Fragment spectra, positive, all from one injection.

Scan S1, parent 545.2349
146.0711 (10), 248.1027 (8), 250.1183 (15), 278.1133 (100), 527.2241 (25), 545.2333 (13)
Losses from the precursor: H2O to 527.2241. Fragments with one fitting formula: 146.0711 C8H8N3+. Tentative formulas, best first: C25H33N6O8+ (score 0.50, explains 97%). If right, neutral C25H32N6O8, [M+H]+. It comes off at 126 s.

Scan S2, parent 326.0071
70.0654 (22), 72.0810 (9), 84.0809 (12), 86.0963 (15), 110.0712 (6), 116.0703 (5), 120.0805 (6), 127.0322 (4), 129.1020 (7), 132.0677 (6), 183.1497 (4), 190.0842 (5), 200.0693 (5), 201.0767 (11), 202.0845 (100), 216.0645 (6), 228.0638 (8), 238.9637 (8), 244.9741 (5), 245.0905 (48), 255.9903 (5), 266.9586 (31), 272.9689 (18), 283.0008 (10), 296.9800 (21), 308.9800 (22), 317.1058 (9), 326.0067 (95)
Losses from the precursor: NH3 to 308.9800. Fragments with one fitting formula: 86.0963 C5H12N+, 84.0809 C5H10N+, 70.0654 C4H8N+. Commonly read as 86.0963 (leucine or isoleucine immonium), 70.0654 (proline immonium), though other structures fit. It comes off at 130 s.

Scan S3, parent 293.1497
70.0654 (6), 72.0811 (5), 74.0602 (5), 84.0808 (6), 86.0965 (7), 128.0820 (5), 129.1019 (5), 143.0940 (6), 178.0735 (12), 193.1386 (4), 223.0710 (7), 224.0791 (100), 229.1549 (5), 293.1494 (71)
Fragments with one fitting formula: 86.0965 C5H12N+, 84.0808 C5H10N+, 70.0654 C4H8N+. Tentative formulas, best first: C15H21N2O4+ (score 0.86, explains 89%). If right, neutral C15H20N2O4, [M+H]+. It comes off at 133 s.

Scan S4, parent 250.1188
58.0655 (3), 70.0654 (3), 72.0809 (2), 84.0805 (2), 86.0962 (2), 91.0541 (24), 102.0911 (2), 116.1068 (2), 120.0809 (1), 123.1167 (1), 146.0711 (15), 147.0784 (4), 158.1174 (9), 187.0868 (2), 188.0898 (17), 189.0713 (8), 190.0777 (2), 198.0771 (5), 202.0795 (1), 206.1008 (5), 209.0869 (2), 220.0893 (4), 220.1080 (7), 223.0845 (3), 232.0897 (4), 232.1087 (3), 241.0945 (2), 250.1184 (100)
Losses from the precursor: H2O to 232.1087, CH2O to 220.1080. Fragments with one fitting formula: 158.1174 C8H16NO2+, 146.0711 C8H8N3+, 91.0541 C7H7+. Commonly read as 91.0541 (benzyl or tropylium), though other structures fit. It comes off at 134 s.

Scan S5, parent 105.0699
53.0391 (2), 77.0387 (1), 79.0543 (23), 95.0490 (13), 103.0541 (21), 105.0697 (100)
Ion formula C8H9+; adduct and structure open. It comes off at 134 s.

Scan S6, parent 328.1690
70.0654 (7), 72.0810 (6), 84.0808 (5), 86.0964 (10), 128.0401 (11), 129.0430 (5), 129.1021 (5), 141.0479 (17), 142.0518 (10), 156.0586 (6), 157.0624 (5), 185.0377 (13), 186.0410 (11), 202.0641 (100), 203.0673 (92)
Fragments with one fitting formula: 86.0964 C5H12N+, 72.0810 C4H10N+, 70.0654 C4H8N+. It comes off at 135 s.

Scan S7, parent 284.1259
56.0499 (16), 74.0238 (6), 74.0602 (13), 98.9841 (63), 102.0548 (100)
Likely formula C10H22NO6P ([M+H]+, ion C10H23NO6P+). It comes off at 136 s.
Candidates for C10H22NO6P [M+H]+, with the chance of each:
CCCCCCOP(=O)(O)OCCC(N)C(=O)O (in silico): 0.15
none of these: 0.85

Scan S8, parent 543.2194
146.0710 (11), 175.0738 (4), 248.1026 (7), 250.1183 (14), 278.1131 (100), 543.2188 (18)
Fragments with one fitting formula: 146.0710 C8H8N3+. Tentative formulas, best first: C25H31N6O8+ (score 0.21, explains 100%). It comes off at 140 s.

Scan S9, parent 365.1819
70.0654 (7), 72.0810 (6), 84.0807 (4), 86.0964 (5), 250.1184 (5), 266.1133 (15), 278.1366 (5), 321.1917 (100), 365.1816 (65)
Losses from the precursor: CO2 to 321.1917. Fragments with one fitting formula: 86.0964 C5H12N+, 72.0810 C4H10N+, 70.0654 C4H8N+. Tentative formulas, best first: C17H25N4O5+ (score 0.50, explains 95%). It comes off at 141 s.

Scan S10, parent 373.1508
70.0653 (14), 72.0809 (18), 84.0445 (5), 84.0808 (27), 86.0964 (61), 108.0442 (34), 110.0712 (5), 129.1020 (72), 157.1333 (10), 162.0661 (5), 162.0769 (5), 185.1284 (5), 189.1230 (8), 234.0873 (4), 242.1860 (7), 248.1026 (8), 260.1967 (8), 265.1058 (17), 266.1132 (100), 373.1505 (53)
Fragments with one fitting formula: 129.1020 C6H13N2O+, 108.0442 C6H6NO+, 86.0964 C5H12N+. Commonly read as 86.0964 (leucine or isoleucine immonium), though other structures fit. Tentative formulas, best first: C18H21N4O5+ (score 0.14, explains 90%). It comes off at 141 s.

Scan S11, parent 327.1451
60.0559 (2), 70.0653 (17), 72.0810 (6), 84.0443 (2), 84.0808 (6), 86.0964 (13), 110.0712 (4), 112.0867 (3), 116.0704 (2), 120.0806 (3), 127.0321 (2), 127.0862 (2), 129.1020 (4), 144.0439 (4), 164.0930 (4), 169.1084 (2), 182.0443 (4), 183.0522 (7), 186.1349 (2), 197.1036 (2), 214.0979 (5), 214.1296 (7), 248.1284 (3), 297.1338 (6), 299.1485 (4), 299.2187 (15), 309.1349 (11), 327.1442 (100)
Losses from the precursor: H2O to 309.1349, CH2O to 297.1338. Fragments with one fitting formula: 86.0964 C5H12N+, 84.0808 C5H10N+, 70.0653 C4H8N+. Commonly read as 86.0964 (leucine or isoleucine immonium), 84.0808 (lysine or pipecolate immonium), 70.0653 (proline immonium), though other structures fit. It comes off at 142 s.

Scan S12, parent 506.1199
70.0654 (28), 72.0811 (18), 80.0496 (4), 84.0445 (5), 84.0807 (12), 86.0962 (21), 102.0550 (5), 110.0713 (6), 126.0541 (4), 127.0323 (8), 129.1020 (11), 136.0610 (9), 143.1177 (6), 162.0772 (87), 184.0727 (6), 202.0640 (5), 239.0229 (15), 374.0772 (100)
Losses from the precursor: C5H8O4 to 374.0772. Fragments with one fitting formula: 162.0772 C7H8N5+, 86.0962 C5H12N+, 70.0654 C4H8N+. Commonly read as 70.0654 (proline immonium), though other structures fit. It comes off at 142 s.

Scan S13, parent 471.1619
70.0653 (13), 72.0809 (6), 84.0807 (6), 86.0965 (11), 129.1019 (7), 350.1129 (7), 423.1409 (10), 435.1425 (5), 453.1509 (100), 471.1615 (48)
Losses from the precursor: H2O to 453.1509. Fragments with one fitting formula: 129.1019 C6H13N2O+, 86.0965 C5H12N+, 70.0653 C4H8N+. Tentative formulas, best first: C21H23N6O7+ (score 0.59, explains 93%). If right, neutral C21H22N6O7, [M+H]+. It comes off at 142 s.

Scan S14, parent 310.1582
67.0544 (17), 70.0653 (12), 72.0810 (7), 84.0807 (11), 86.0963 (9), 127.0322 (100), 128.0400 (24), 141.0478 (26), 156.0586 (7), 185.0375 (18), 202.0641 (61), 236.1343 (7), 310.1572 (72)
Fragments with one fitting formula: 84.0807 C5H10N+, 70.0653 C4H8N+, 67.0544 C5H7+. Tentative formulas, best first: C15H24N3O2S+ (score 0.64, explains 97%). If right, neutral C15H23N3O2S, [M+H]+. It comes off at 143 s.

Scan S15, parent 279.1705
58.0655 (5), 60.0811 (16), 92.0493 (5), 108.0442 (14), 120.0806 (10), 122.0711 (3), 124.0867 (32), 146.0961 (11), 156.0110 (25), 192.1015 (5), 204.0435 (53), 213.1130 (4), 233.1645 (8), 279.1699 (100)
Losses from the precursor: CH2O2 to 233.1645. Ion formula probably C15H23N2O3+. It comes off at 145 s.

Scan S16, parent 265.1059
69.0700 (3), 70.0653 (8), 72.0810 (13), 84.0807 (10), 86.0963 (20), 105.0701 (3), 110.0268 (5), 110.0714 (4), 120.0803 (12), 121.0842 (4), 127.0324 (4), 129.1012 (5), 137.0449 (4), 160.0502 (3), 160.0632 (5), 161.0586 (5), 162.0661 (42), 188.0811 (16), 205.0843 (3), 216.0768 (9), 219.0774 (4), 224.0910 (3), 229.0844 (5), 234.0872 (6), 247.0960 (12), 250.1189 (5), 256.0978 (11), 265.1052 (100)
Losses from the precursor: H2O to 247.0960, 2 H2O to 229.0844. Fragments with one fitting formula: 120.0803 C8H10N+, 86.0963 C5H12N+, 72.0810 C4H10N+. Commonly read as 120.0803 (phenylalanine immonium), 86.0963 (leucine or isoleucine immonium), though other structures fit. Tentative formulas, best first: C13H14N4NaO+ (score 0.11, explains 62%). It comes off at 145 s.

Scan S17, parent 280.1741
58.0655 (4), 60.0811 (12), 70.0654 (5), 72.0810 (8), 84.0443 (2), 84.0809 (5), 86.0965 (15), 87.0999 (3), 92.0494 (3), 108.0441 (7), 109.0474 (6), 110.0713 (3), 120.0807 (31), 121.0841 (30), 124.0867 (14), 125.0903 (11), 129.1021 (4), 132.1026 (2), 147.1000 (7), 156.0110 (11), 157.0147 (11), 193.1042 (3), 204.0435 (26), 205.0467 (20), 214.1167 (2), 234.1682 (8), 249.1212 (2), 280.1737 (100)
Losses from the precursor: CH2O2 to 234.1682. Fragments with one fitting formula: 124.0867 C6H10N3+, 120.0807 C8H10N+, 86.0965 C5H12N+. Commonly read as 120.0807 (phenylalanine immonium), 86.0965 (leucine or isoleucine immonium), though other structures fit. It comes off at 146 s.

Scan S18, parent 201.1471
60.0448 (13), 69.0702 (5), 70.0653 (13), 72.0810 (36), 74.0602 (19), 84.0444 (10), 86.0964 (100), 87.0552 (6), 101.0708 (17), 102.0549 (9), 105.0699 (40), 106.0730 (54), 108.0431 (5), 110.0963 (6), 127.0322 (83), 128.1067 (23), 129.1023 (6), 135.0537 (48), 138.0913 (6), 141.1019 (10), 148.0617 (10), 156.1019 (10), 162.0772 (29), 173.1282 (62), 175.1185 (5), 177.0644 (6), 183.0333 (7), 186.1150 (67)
Fragments with one fitting formula: 173.1282 C8H17N2O2+, 141.1019 C7H13N2O+, 128.1067 C7H14NO+. It comes off at 147 s.

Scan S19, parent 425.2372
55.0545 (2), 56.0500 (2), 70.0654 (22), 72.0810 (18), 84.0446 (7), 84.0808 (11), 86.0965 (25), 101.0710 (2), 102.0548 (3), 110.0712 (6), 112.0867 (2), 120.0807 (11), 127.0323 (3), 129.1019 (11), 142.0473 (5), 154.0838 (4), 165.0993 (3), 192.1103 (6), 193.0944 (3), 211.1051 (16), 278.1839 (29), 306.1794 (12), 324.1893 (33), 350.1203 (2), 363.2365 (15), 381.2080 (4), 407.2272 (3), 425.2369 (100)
Likely formula C18H34N4O6 ([M+Na]+, ion C18H34N4NaO6+). It comes off at 148 s.

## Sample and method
Source given for the study: environmental samples
MS platform: Q Exactive
Study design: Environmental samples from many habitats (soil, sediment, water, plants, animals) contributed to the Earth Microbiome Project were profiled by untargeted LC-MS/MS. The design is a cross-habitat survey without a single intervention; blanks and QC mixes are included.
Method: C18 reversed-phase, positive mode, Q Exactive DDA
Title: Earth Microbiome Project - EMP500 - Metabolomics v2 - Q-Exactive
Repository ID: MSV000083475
